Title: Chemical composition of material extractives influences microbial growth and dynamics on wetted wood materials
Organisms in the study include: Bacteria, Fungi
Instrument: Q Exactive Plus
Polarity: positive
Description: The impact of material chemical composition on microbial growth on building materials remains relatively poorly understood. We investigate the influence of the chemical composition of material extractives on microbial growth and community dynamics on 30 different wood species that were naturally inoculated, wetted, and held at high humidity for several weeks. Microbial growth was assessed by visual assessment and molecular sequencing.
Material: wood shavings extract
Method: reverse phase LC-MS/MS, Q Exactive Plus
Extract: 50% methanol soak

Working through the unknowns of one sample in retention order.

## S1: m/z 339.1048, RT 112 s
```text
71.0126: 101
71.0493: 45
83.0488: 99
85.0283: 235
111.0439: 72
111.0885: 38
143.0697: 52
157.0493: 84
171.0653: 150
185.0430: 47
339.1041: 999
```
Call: Best ion formula, uncertain: C14H20NaO8+. Confidence 0.51.
Annotated peaks: 71.0126 C3H3O2+; 71.0493 C4H7O+; 83.0488 C5H7O+; 85.0283 C4H5O2+; 111.0439 C6H7O2+; 143.0697 C7H11O3+ (C7H9NaO5 lost); 157.0493 C7H9O4+ (C7H11NaO4 lost); 171.0653 C8H11O4+ (C6H9NaO4 lost); 339.1041 precursor
Ranked candidates for C14H20O8 [M+Na]+: Cimidahurinine, OCCc1ccc(O)c(OC2OC(CO)C(O)C(O)C2O)c1 0.12; not listed 0.88

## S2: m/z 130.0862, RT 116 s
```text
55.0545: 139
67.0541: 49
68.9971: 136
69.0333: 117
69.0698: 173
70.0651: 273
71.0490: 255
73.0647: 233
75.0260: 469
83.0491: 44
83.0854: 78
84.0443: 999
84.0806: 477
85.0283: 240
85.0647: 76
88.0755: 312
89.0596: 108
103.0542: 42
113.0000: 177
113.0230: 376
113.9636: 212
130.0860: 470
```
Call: Likely formula C6H11NO2 ([M+H]+, ion C6H12NO2+). Confidence 0.89.
Annotated peaks: 55.0545 C4H7+ (C2H5NO2 lost); 67.0541 C5H7+ (CH5NO2 lost); 68.9971 C3HO2+ (C3H11N lost); 69.0333 C4H5O+ (C2H7NO lost); 69.0698 C5H9+ (CH3NO2 lost); 70.0651 C4H8N+ (C2H4O2 lost); 71.0490 C4H7O+ (C2H5NO lost); 73.0647 C4H9O+ (C2H3NO lost); 83.0491 C5H7O+ (CH5NO lost); 84.0443 C4H6NO+ (C2H6O lost); 84.0806 C5H10N+ (CH2O2 lost); 85.0283 C4H5O2+ (C2H7N lost); 85.0647 C5H9O+ (CH3NO lost); 88.0755 C4H10NO+ (C2H2O lost); 89.0596 C4H9O2+ (C2H3N lost); 130.0860 precursor
Ranked candidates for C6H11NO2 [M+H]+: vigabatrin, C=CC(N)CCC(=O)O 0.17; 3-iminohexanoic acid, CCCC(=N)CC(=O)O 0.06; not listed 0.77

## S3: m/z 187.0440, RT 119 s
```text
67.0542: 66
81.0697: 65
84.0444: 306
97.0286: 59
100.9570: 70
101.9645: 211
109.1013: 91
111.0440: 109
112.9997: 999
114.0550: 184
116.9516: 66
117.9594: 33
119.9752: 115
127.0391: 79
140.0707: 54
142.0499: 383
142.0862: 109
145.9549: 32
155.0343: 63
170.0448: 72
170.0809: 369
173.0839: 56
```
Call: Low-mass fragments fit 127.0391 C6H7O3+, 97.0286 C5H5O2+, 81.0697 C6H9+, 67.0542 C5H7+.

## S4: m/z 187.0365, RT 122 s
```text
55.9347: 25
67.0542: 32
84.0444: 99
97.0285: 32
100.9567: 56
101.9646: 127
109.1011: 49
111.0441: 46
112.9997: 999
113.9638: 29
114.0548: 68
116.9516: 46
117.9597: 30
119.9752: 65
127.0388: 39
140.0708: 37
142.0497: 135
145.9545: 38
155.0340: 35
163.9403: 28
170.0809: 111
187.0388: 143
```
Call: Likely formula C4H11O6P ([M+H]+, ion C4H12O6P+). Confidence 0.75.
Annotated peaks: 112.9997 CH6O4P+ (C3H6O2 lost)
Ranked candidates for C4H11O6P [M+H]+: 2,3-dihydroxypropyl methyl hydrogen phosphate, COP(=O)(O)OCC(O)CO 0.14; 1,3-dihydroxypropan-2-yl methyl hydrogen phosphate, COP(=O)(O)OC(CO)CO 0.12; not listed 0.74

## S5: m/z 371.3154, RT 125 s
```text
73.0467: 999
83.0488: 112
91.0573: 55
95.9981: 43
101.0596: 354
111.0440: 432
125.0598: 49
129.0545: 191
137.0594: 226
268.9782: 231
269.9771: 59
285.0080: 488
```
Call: Reads as siloxane background ion. Confidence 0.95.

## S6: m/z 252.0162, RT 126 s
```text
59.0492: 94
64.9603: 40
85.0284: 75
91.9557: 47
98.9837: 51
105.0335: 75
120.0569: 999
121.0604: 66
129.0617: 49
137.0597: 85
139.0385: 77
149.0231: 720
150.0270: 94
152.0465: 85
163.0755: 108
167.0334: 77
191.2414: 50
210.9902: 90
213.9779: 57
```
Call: Ranked ion formulas (unconfirmed): C8H11FNO3S2+, score 0.99. Top candidate: [M+H]+ of C8H10FNO3S2. Assuming C8H11FNO3S2+: assigned ions: 210.9902 C6H8FO3S2+, 139.0385 C7H7O3+, 137.0597 C8H9O2+, 105.0335 C7H5O+, 85.0284 C4H5O2+, 59.0492 C3H7O+.

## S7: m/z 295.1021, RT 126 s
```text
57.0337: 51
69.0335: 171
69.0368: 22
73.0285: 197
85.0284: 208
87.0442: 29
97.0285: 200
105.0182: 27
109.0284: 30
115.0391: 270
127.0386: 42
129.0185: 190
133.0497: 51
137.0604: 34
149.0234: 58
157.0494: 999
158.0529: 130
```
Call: Best ion formula, uncertain: C11H19O9+. Confidence 0.53.
Annotated peaks: 57.0337 C3H5O+; 69.0335 C4H5O+; 73.0285 C3H5O2+; 85.0284 C4H5O2+; 97.0285 C5H5O2+ (C6H14O7 lost); 115.0391 C5H7O3+ (C6H12O6 lost); 127.0386 C6H7O3+ (C5H12O6 lost); 129.0185 C5H5O4+ (C6H14O5 lost); 133.0497 C5H9O4+ (C6H10O5 lost); 149.0234 C8H5O3+ (C3H14O6 lost); 157.0494 C7H9O4+ (C4H10O5 lost)

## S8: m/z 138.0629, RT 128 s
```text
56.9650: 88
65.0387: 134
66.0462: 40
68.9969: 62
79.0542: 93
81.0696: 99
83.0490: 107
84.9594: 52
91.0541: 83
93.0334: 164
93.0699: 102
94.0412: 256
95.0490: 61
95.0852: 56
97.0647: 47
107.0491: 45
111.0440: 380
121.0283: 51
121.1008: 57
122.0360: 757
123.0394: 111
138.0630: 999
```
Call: Best ion formula, uncertain: C8H9O2+. What was isolated is the M+1 isotope of that ion. Confidence 0.54.
